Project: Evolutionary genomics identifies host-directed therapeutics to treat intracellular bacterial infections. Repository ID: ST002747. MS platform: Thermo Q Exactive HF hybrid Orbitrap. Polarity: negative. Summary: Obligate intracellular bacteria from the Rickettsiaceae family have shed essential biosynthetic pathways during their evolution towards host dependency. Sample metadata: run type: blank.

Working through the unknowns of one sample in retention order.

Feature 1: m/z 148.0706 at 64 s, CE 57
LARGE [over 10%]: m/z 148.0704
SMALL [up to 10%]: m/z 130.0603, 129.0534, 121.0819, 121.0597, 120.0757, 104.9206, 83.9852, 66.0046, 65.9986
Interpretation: Losses from the precursor: H2O to 130.0603, HCN to 121.0597, CO to 120.0757.

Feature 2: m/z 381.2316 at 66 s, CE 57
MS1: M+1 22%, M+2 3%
LARGE [over 10%]: m/z 381.2316 [C18H37O6S- precursor], 96.9601 [HO4S-], 79.9574
SMALL [up to 10%]: m/z 122.9755, 95.9524
Interpretation: [M-H]- of C18H38O6S; a weak lead is 2-(2-tetradecoxyethoxy)ethyl hydrogen sulfate, CCCCCCCCCCCCCCOCCOCCOS(=O)(=O)O or something close to it. Likely class: Organic sulfuric acids and derivatives.
Structure candidates for C18H38O6S [M-H]-, most likely first: 2-(2-tetradecoxyethoxy)ethyl hydrogen sulfate, CCCCCCCCCCCCCCOCCOCCOS(=O)(=O)O (0.59); none of these (0.41)

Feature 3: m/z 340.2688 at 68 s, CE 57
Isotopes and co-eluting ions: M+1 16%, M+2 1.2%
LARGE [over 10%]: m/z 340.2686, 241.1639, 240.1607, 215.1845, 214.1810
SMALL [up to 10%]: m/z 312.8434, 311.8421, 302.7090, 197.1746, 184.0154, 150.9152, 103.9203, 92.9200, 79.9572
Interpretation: Composition C19H35N2O3-; not identified further. The selected precursor is its M+1 isotope peak.

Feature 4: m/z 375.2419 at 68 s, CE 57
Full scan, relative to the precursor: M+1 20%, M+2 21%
LARGE [over 10%]: m/z 339.2646 [C19H35N2O3- (HCl lost)], 240.1602 [C13H22NO3- (C6H14ClN lost)], 217.9010, 217.8780, 214.1810 [C12H24NO2- (C7H12ClNO lost)], 188.9489, 144.9595
SMALL [up to 10%]: m/z 330.8789, 122.1636, 101.9691
Interpretation: [M+Cl]- of C19H36N2O3; a weak lead is CUDA (internal standard), O=C(O)CCCCCCCCCCCNC(=O)NC1CCCCC1 or something close to it. This scan alone may not settle the call.
Structure candidates for C19H36N2O3 [M+Cl]-, most likely first: CUDA (internal standard), O=C(O)CCCCCCCCCCCNC(=O)NC1CCCCC1 (0.70); none of these (0.30)

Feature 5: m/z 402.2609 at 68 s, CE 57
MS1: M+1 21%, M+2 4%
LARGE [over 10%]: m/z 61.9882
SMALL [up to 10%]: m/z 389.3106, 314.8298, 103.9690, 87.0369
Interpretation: Tentative formulas, best first: C19H36N3O6- (score 0.26, explains 58%).

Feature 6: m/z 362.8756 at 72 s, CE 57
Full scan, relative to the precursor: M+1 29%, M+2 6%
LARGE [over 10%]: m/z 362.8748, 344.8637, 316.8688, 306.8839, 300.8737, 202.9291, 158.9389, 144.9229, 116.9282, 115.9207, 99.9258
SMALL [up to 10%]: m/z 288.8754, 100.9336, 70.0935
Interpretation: Likely inorganic or metal-containing ion.

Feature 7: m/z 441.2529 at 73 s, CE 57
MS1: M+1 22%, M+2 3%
LARGE [over 10%]: m/z 441.2526 [C20H41O8S- precursor], 96.9600 [HO4S-], 95.9524, 79.9574
SMALL [up to 10%]: m/z 122.9757 [C2H3O4S-]
Interpretation: [M-H]- of C20H42O8S; a weak lead is CCCCCCCCCCCCOCCOCCOCCOCCOS(=O)(=O)O or something close to it. Likely class: Organic sulfuric acids and derivatives.
Structure candidates for C20H42O8S [M-H]-, most likely first: CCCCCCCCCCCCOCCOCCOCCOCCOS(=O)(=O)O (0.58); none of these (0.42)

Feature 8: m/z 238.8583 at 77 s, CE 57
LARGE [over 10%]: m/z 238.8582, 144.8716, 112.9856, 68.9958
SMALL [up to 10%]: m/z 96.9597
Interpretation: Likely inorganic or metal-containing ion.
